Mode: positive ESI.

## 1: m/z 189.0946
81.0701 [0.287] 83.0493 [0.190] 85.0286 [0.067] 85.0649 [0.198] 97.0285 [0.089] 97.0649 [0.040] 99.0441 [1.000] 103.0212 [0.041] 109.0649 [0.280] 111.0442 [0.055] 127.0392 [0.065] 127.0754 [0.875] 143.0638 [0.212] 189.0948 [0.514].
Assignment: Fragments with one fitting formula: 127.0754 C7H11O2+, 99.0441 C5H7O2+, 85.0649 C5H9O+, 85.0286 C4H5O2+, 83.0493 C5H7O+, 81.0701 C6H9+. It comes off at 0.9 min.

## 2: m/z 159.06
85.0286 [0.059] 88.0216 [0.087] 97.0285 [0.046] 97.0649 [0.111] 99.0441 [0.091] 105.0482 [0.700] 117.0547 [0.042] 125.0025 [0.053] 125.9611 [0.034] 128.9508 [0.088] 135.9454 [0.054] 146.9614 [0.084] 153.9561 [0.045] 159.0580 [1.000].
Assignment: Fragments with one fitting formula: 97.0649 C6H9O+. It comes off at 1.0 min.

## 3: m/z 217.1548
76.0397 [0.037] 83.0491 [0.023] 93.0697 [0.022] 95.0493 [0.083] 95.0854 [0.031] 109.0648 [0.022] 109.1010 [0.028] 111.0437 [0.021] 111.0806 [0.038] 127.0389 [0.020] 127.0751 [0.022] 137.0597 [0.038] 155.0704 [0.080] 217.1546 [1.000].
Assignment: Fragments with one fitting formula: 111.0806 C7H11O+, 109.1010 C8H13+, 109.0648 C7H9O+, 95.0854 C7H11+, 95.0493 C6H7O+, 93.0697 C7H9+, 83.0491 C5H7O+, 76.0397 C2H6NO2+. It comes off at 1.1 min.

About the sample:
Source given for the study: environmental samples
MS platform: Q Exactive
This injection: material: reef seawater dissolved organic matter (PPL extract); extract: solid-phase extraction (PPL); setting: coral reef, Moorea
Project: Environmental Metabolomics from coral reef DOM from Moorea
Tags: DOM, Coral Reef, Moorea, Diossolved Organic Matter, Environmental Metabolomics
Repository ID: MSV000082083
